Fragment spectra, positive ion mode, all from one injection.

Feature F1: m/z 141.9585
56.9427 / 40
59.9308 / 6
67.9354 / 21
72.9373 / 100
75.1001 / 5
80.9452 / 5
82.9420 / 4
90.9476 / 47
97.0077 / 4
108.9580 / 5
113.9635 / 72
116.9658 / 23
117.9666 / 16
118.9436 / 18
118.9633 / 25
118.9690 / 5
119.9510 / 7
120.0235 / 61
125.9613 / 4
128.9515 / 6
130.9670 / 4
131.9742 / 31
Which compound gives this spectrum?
Reads as inorganic or metal-containing ion. (p = 0.80). Retention 0.0 min.

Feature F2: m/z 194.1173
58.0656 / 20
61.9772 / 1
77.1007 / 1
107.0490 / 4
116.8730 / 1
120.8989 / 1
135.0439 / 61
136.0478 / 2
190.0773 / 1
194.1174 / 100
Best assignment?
[M]+ of C11H16NO2; a weak lead is (4-carboxyphenyl)methyl-trimethylazanium, C[N+](C)(C)Cc1ccc(C(=O)O)cc1 or something close to it. (p = 0.52). Retention 0.0 min.
Peak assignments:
  m/z 194.1174 C11H16NO2+ (precursor)
  m/z 135.0439 C8H7O2+
  m/z 107.0490 C7H7O+
  m/z 58.0656 C3H8N+
Candidates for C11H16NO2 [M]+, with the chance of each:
  (4-carboxyphenyl)methyl-trimethylazanium, C[N+](C)(C)Cc1ccc(C(=O)O)cc1 (35%)
  (3-carboxyphenyl)methyl-trimethylazanium, C[N+](C)(C)Cc1cccc(C(=O)O)c1 (6%)
  something else (59%)

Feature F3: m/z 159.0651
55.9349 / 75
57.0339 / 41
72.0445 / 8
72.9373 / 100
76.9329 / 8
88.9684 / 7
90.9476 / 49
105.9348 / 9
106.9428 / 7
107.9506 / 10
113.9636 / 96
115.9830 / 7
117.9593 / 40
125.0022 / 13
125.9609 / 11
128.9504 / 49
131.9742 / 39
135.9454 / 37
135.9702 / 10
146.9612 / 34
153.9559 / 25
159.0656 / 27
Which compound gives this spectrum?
Reads as inorganic or metal-containing ion. A better scan would help confirm this. (p = 0.78). Retention 0.1 min.

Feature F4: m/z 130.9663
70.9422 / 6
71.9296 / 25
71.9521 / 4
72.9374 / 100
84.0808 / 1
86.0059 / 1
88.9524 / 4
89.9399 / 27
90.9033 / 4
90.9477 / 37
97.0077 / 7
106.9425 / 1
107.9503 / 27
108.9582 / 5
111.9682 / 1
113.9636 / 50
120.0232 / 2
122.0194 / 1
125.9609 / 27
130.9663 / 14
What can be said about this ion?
Reads as inorganic or metal-containing ion. (p = 0.80). Retention 0.1 min.

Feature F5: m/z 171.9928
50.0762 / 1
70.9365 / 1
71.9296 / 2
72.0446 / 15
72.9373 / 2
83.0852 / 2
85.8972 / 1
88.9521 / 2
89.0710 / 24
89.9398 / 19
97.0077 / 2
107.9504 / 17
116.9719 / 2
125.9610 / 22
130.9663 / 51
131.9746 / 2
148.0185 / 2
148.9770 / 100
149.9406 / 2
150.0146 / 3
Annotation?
Reads as inorganic or metal-containing ion. (p = 0.80). Retention 0.1 min.

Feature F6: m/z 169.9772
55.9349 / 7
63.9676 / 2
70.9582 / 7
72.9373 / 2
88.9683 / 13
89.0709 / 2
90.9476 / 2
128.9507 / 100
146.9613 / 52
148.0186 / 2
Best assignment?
Reads as inorganic or metal-containing ion. (p = 0.80). Retention 0.1 min.

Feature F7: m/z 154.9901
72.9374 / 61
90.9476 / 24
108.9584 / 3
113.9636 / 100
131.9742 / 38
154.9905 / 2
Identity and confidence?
Reads as inorganic or metal-containing ion. (p = 0.80). Retention 0.1 min.

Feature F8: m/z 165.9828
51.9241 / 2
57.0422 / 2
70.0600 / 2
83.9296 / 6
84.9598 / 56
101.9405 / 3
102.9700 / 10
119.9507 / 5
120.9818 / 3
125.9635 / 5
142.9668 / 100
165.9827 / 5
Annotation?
Reads as inorganic or metal-containing ion. (p = 0.80). Retention 0.1 min.

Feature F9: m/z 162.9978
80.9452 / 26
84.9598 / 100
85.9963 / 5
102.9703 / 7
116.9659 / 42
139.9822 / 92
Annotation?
Reads as inorganic or metal-containing ion. (p = 0.80). Retention 0.1 min.

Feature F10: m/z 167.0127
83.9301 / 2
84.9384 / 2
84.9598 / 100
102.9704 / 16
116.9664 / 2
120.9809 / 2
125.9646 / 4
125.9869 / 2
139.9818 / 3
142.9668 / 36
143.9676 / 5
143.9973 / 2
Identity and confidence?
Reads as calcium adduct ion (CaC5H7N2O2+). (p = 0.86). Retention 0.1 min.

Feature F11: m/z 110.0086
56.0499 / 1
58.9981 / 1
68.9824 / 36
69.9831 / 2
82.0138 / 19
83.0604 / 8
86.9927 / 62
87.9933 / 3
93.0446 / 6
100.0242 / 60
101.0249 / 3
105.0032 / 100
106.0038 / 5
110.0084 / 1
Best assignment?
Reads as magnesium adduct ion (MgC3H4NO2+). (p = 0.96). Retention 0.2 min.

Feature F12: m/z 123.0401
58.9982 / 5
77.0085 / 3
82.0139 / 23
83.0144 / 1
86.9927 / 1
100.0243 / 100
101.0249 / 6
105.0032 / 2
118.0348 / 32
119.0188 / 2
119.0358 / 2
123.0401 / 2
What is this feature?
Reads as magnesium adduct ion (MgC4H7N2O+). (p = 0.89). Retention 0.2 min.

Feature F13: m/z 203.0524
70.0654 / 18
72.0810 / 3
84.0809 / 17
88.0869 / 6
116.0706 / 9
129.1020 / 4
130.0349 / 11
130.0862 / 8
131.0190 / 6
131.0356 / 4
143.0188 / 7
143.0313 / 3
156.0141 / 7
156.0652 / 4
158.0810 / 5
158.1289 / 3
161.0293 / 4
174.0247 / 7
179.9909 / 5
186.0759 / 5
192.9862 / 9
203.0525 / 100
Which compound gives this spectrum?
Neutral losses: C2H4O2 to 143.0313. Retention 0.2 min.

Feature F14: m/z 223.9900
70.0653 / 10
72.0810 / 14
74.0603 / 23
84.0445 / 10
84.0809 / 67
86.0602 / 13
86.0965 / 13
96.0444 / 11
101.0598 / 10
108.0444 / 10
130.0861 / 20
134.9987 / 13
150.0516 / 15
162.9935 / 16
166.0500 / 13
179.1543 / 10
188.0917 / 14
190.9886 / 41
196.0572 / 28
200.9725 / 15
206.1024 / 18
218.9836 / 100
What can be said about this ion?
Unassigned. Retention 0.3 min.

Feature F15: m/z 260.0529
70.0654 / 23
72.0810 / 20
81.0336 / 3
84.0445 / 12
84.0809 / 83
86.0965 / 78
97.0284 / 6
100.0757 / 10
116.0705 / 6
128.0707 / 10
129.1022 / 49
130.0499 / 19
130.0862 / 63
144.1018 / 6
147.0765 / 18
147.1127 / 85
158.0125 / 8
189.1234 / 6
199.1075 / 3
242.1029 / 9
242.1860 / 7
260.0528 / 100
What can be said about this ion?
Best ion formula, uncertain: C6H15NO8P+. The call may need more than this one scan. (p = 0.75). Retention 0.3 min.
Peak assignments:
  m/z 260.0528 C6H15NO8P+ (precursor)
  m/z 130.0862 C6H12NO2+
  m/z 130.0499 C5H8NO3+
  m/z 128.0707 C6H10NO2+
  m/z 116.0705 C5H10NO2+
  m/z 100.0757 C5H10NO+
  m/z 97.0284 C5H5O2+
  m/z 86.0965 C5H12N+
  m/z 84.0809 C5H10N+
  m/z 84.0445 C4H6NO+
  m/z 72.0810 C4H10N+
  m/z 70.0654 C4H8N+
Candidates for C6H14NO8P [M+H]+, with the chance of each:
  glycero-3-phosphoserine, NC(COP(=O)(O)OCC(O)CO)C(=O)O (46%)
  something else (54%)

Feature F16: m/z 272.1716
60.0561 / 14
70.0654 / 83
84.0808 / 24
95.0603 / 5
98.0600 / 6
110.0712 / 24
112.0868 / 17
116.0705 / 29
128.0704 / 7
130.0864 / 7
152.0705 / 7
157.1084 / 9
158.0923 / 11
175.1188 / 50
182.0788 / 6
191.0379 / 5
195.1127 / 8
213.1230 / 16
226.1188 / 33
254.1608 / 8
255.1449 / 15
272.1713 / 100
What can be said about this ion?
[M+H]+ of C11H21N5O3; a weak lead is Prolylarginine, N=C(N)NCCCC(NC(=O)C1CCCN1)C(=O)O or something close to it. Class: Carboxylic acids and derivatives. (p = 0.52). Retention 0.3 min.
Peak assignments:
  m/z 272.1713 C11H22N5O3+ (precursor)
  m/z 255.1449 C11H19N4O3+
  m/z 254.1608 C11H20N5O2+
  m/z 226.1188 C10H16N3O3+
  m/z 213.1230 C10H17N2O3+
  m/z 195.1127 C10H15N2O2+
  m/z 175.1188 C6H15N4O2+
  m/z 158.0923 C6H12N3O2+
  m/z 157.1084 C6H13N4O+
  m/z 152.0705 C8H10NO2+
  m/z 130.0864 C6H12NO2+
  m/z 128.0704 C6H10NO2+
  m/z 116.0705 C5H10NO2+
  m/z 112.0868 C5H10N3+
  m/z 110.0712 C5H8N3+
  m/z 98.0600 C5H8NO+
  m/z 95.0603 C5H7N2+
  m/z 84.0808 C5H10N+
  m/z 70.0654 C4H8N+
Candidates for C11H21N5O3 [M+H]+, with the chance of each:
  NC(N)=NCCCC(N)C(=O)N1CCCC1C(=O)O (10%)
  Prolylarginine, N=C(N)NCCCC(NC(=O)C1CCCN1)C(=O)O (4%)
  something else (86%)

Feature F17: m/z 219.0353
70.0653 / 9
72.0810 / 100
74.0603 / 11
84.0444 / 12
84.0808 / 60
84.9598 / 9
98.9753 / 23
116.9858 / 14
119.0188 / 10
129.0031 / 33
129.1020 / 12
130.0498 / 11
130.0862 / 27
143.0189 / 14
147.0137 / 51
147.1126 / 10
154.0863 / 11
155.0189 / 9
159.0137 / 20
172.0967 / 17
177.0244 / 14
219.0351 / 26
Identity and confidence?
Neutral losses: C2H2O to 177.0244, C2H4O2 to 159.0137. Retention 0.3 min.

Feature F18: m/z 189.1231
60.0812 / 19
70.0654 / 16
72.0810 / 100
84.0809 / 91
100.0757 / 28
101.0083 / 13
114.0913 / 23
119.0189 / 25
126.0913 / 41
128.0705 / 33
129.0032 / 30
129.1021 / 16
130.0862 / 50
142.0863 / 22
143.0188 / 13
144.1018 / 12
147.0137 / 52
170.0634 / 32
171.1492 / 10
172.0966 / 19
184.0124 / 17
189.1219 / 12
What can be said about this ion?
Ion C8H17N2O3+, likely [M+H]+ of C8H16N2O3; structure open. Class: Carboxylic acids and derivatives. (p = 0.86). Retention 0.3 min.
Peak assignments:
  m/z 189.1219 C8H17N2O3+ (precursor)
  m/z 172.0966 C8H14NO3+
  m/z 144.1018 C7H14NO2+
  m/z 142.0863 C7H12NO2+
  m/z 130.0862 C6H12NO2+
  m/z 129.1021 C6H13N2O+
  m/z 128.0705 C6H10NO2+
  m/z 126.0913 C7H12NO+
  m/z 114.0913 C6H12NO+
  m/z 100.0757 C5H10NO+
  m/z 84.0809 C5H10N+
  m/z 72.0810 C4H10N+
  m/z 70.0654 C4H8N+
  m/z 60.0812 C3H10N+
Candidates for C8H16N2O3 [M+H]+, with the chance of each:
  N-alpha-acetyllysine, CC(=O)NC(CCCCN)C(=O)O (26%)
  CC(=O)NCCCC(C)(N)C(=O)O (in silico) (3%)
  something else (71%)

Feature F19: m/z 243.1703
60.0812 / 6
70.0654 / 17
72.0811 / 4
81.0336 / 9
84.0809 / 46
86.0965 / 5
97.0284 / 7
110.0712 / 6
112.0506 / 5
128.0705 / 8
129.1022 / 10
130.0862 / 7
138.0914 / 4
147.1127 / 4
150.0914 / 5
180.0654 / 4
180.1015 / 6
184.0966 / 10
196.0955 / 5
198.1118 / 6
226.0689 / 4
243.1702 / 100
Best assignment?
Best ion formula, uncertain: C12H23N2O3+. (p = 0.81). Retention 0.3 min.
Peak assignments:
  m/z 243.1702 C12H23N2O3+ (precursor)
  m/z 198.1118 C10H16NO3+
  m/z 184.0966 C9H14NO3+
  m/z 180.1015 C10H14NO2+
  m/z 150.0914 C9H12NO+
  m/z 147.1127 C6H15N2O2+
  m/z 138.0914 C8H12NO+
  m/z 130.0862 C6H12NO2+
  m/z 129.1022 C6H13N2O+
  m/z 128.0705 C6H10NO2+
  m/z 97.0284 C5H5O2+
  m/z 86.0965 C5H12N+
  m/z 84.0809 C5H10N+
  m/z 81.0336 C5H5O+
  m/z 72.0811 C4H10N+
  m/z 70.0654 C4H8N+
  m/z 60.0812 C3H10N+

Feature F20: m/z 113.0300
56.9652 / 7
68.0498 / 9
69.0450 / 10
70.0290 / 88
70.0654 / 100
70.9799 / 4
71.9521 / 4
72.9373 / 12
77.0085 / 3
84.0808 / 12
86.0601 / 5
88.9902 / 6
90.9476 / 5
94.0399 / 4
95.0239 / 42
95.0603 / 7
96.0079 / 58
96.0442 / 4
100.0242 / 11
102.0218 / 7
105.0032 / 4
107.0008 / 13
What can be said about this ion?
By mass alone: 68.0498 C4H6N+. Retention 0.3 min.

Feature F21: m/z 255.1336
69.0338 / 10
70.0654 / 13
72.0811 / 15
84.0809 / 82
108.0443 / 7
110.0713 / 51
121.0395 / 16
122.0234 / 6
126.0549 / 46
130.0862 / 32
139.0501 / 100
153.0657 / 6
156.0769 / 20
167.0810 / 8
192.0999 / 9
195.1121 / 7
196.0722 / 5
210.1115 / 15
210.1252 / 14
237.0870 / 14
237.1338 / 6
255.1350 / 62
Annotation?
Ion C12H19N2O4+, likely [M+H]+ of C12H18N2O4; structure open. Class: Carboxylic acids and derivatives. (p = 0.72). Retention 0.3 min.
Peak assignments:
  m/z 255.1350 C12H19N2O4+ (precursor)
  m/z 210.1115 C11H16NO3+
  m/z 195.1121 C10H15N2O2+
  m/z 167.0810 C8H11N2O2+
  m/z 153.0657 C7H9N2O2+
  m/z 139.0501 C6H7N2O2+
  m/z 130.0862 C6H12NO2+
  m/z 126.0549 C6H8NO2+
  m/z 122.0234 C6H4NO2+
  m/z 121.0395 C6H5N2O+
  m/z 108.0443 C6H6NO+
  m/z 84.0809 C5H10N+
  m/z 72.0811 C4H10N+
  m/z 70.0654 C4H8N+
  m/z 69.0338 C4H5O+
Candidates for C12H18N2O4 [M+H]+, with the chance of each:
  Pyridosine, Cc1cc(=O)c(O)cn1CCCCC(N)C(=O)O (17%)
  Furosine, NC(CCCCNCC(=O)c1ccco1)C(=O)O (6%)
  something else (77%)

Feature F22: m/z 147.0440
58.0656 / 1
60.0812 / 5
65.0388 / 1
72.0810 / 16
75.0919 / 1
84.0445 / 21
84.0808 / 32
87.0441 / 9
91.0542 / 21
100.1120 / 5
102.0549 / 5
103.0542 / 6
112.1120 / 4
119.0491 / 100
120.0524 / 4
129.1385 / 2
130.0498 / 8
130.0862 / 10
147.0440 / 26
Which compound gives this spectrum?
Neutral losses: CO to 119.0491. By mass alone: 103.0542 C8H7+, 91.0542 C7H7+, 84.0808 C5H10N+, 84.0445 C4H6NO+, 72.0810 C4H10N+. Retention 0.4 min.

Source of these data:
Species: Mus musculus
Acquired on: Q Exactive
Study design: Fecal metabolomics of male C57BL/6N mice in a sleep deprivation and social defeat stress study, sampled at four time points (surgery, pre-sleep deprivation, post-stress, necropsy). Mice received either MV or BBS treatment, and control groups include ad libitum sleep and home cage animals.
Time: necropsy
Strain: C57BL/6N
Treatment: BBS (control)
Sleep: sleep deprivation
Method: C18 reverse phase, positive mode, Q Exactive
Extract: methanol-water (1:1)
Latitude and longitude as deposited: 42.06 N, 87.67 W
Material: stool
Data set: ONR Primary - Stool
